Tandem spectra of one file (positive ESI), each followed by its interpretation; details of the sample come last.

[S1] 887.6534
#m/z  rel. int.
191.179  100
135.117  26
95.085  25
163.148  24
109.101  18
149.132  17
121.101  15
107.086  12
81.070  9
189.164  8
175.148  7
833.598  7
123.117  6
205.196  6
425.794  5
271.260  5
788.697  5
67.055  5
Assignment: Small ions: 163.148 C12H19+, 149.132 C11H17+, 135.117 C10H15+, 123.117 C9H15+, 121.101 C9H13+, 109.101 C8H13+, 107.086 C8H11+, 95.085 C7H11+, 81.070 C6H9+, 67.055 C5H7+. No formula scored well. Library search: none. tR 473 s.

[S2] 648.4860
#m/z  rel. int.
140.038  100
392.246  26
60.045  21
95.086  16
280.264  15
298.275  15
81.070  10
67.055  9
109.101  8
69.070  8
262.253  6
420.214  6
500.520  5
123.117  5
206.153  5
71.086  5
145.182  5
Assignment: Formula candidates: C35H70NO7S+, score 0.84. Under C35H70NO7S+: fragment formulas: 392.246 C19H38NO5S+, 298.275 C18H36NO2+, 280.264 C18H34NO+, 262.253 C18H32N+, 140.038 C3H10NO3S+, 123.117 C9H15+, 109.101 C8H13+, 95.086 C7H11+, 81.070 C6H9+, 71.086 C5H11+, 69.070 C5H9+, 67.055 C5H7+, 60.045 C2H6NO+. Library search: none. tR 484 s.

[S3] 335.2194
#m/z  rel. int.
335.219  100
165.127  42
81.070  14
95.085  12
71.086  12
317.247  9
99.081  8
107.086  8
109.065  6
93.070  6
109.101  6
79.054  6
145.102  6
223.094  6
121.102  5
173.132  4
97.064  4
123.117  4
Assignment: C18H32NaO4+; most likely C18H32O4 as [M+Na]+. No structure assigned. This scan alone may not settle the call. Confidence 0.70. tR 486 s.
Assigned peaks: 335.219 C18H32NaO4+ precursor; 223.094 C10H16NaO4+ (loss of C8H16); 173.132 C13H17+ (loss of C5H15NaO4); 165.127 C11H17O+ (loss of C7H15NaO3); 145.102 C11H13+ (loss of C7H19NaO4); 123.117 C9H15+; 121.102 C9H13+; 109.101 C8H13+; 109.065 C7H9O+; 107.086 C8H11+; 99.081 C6H11O+; 97.064 C6H9O+; 95.085 C7H11+; 93.070 C7H9+; 81.070 C6H9+; 79.054 C6H7+; 71.086 C5H11+

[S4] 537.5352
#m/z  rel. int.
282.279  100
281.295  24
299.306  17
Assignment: Likely N-[2-(hexadecanoylamino)ethyl]hexadecanamide, CCCCCCCCCCCCCCCC(=O)NCCNC(=O)CCCCCCCCCCCCCCC or a close isomer (C34H68N2O2, [M+H]+). Confidence 0.72. tR 494 s.
Assigned peaks: 299.306 C18H39N2O+; 282.279 C18H36NO+; 281.295 C18H37N2+
Structure candidates for C34H68N2O2 [M+H]+, most likely first: N-[2-(hexadecanoylamino)ethyl]hexadecanamide, CCCCCCCCCCCCCCCC(=O)NCCNC(=O)CCCCCCCCCCCCCCC, p=72%; 2-hexyl-N-[2-(2-hexyldecanoylamino)ethyl]decanamide, CCCCCCCCC(CCCCCC)C(=O)NCCNC(=O)C(CCCCCC)CCCCCCCC, p=4%; none of these, p=24%

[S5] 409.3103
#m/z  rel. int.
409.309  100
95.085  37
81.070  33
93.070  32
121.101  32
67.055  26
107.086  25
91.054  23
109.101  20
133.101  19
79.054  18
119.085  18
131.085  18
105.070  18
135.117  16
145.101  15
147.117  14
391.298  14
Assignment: Small ions: 147.117 C11H15+, 145.101 C11H13+, 135.117 C10H15+, 133.101 C10H13+, 131.085 C10H11+, 121.101 C9H13+, 119.085 C9H11+, 109.101 C8H13+, 107.086 C8H11+, 105.070 C8H9+, 95.085 C7H11+, 93.070 C7H9+, 91.054 C7H7+, 81.070 C6H9+, 79.054 C6H7+, 67.055 C5H7+. No formula scored well. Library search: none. tR 496 s.

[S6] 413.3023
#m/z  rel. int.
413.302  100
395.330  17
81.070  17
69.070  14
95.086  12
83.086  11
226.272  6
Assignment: The ion is C25H42NaO3+. Another ion of the same compound would help confirm this. Confidence 0.96. tR 506 s.
Assigned peaks: 413.302 C25H42NaO3+ precursor; 95.086 C7H11+; 83.086 C6H11+; 81.070 C6H9+; 69.070 C5H9+

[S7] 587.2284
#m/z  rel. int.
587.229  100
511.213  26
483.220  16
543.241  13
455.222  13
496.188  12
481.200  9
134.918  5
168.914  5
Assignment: Ion formula probably C35H31N4O5+. This scan alone may not settle the call. Confidence 0.71. tR 507 s.
Assigned peaks: 587.229 C35H31N4O5+ precursor; 511.213 C33H27N4O2+ (loss of C2H4O3); 496.188 C32H24N4O2+•; 483.220 C34H29NO2+•
Structure candidates for C35H30N4O5 [M+H]+, most likely first: C=CC1=C(C)c2cc3[nH]c(c(C=CC(=O)O)c3C)c3c4nc(cc5[nH]c(cc1n2)c(C)c5C=C)C(C)=C4C(=O)C3C(=O)OC, p=27%; none of these, p=73%

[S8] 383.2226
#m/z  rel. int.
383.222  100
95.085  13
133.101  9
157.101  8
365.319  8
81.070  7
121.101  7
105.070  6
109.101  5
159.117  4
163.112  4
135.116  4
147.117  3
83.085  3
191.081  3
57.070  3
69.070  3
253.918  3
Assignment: Ion formula probably C24H31O4+. This scan alone may not settle the call. Confidence 0.86. tR 508 s.
Assigned peaks: 383.222 C24H31O4+ precursor; 163.112 C11H15O+; 159.117 C12H15+; 157.101 C12H13+; 147.117 C11H15+; 135.116 C10H15+; 133.101 C10H13+; 121.101 C9H13+; 109.101 C8H13+; 105.070 C8H9+; 95.085 C7H11+; 83.085 C6H11+; 81.070 C6H9+; 69.070 C5H9+; 57.070 C4H9+

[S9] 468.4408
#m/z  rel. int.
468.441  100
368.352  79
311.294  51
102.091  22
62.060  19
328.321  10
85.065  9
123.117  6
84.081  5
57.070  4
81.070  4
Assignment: Likely CCCCCCCCCCCCCCCCCC(=O)OCCN1C(C)(C)CC(O)CC1(C)C or a close isomer (C29H57NO3, [M+H]+). Confidence 0.72. tR 524 s.
Assigned peaks: 468.441 C29H58NO3+ precursor; 368.352 C23H46NO2+ (loss of C6H12O); 328.321 C20H42NO2+ (loss of C9H16O); 311.294 C20H39O2+ (loss of C9H19NO); 123.117 C9H15+; 102.091 C5H12NO+; 85.065 C5H9O+; 84.081 C5H10N+; 81.070 C6H9+; 62.060 C2H8NO+; 57.070 C4H9+
Structure candidates for C29H57NO3 [M+H]+, most likely first: CCCCCCCCCCCCCCCCCC(=O)OCCN1C(C)(C)CC(O)CC1(C)C, p=72%; none of these, p=28%

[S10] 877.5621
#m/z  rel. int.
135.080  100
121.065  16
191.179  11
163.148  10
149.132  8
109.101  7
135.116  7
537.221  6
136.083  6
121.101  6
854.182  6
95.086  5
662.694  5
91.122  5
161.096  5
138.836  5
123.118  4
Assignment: Small ions: 163.148 C12H19+, 149.132 C11H17+, 135.080 C9H11O+, 121.101 C9H13+, 121.065 C8H9O+, 109.101 C8H13+, 95.086 C7H11+. No formula scored well. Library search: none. tR 544 s.

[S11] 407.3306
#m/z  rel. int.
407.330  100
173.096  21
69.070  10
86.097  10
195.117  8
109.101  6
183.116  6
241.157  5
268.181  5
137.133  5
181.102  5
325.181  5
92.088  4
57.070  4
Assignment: Small ions: 109.101 C8H13+, 86.097 C5H12N+, 69.070 C5H9+, 57.070 C4H9+. No formula scored well. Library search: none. tR 581 s.

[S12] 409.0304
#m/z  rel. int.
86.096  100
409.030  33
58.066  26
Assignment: Formula candidates: C11H15N4O9P2+, score 0.72; C20H13N2O4S2+, score 0.09. If right, neutral C11H14N4O9P2, [M+H]+. Under C11H15N4O9P2+: fragments: 86.096 C5H12N+, 58.066 C3H8N+. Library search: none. tR 714 s.

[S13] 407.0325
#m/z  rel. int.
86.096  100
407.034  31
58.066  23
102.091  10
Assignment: [M+H]+ of C15H24Br2N2O; a weak lead is Aplysamine-1, CN(C)CCCOc1c(Br)cc(CCN(C)C)cc1Br or something close to it. Confidence 0.51. tR 715 s.
Assigned peaks: 407.034 C15H25Br2N2O+ precursor; 102.091 C5H12NO+; 86.096 C5H12N+; 58.066 C3H8N+
Structure candidates for C15H24Br2N2O [M+H]+, most likely first: Aplysamine-1, CN(C)CCCOc1c(Br)cc(CCN(C)C)cc1Br, p=38%; CCC(N)Cc1cc(Br)c(OCCCN(C)C)c(Br)c1, p=7%; CNCCCc1cc(Br)c(OCCCN(C)C)c(Br)c1 (in silico), p=6%; none of these, p=49%

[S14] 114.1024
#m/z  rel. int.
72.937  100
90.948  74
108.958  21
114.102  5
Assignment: Ion formula probably C5H12N3+. Much of the strong signal is not assigned to this ion. tR 717 s.

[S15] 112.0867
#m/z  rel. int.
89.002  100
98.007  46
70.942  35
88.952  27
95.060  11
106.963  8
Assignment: Ion formula probably C5H10N3+. The call may need more than this one scan. Much of the strong signal is not assigned to this ion. tR 718 s.

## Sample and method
Source given for the study: environmental samples
Acquired on: Q Exactive
Run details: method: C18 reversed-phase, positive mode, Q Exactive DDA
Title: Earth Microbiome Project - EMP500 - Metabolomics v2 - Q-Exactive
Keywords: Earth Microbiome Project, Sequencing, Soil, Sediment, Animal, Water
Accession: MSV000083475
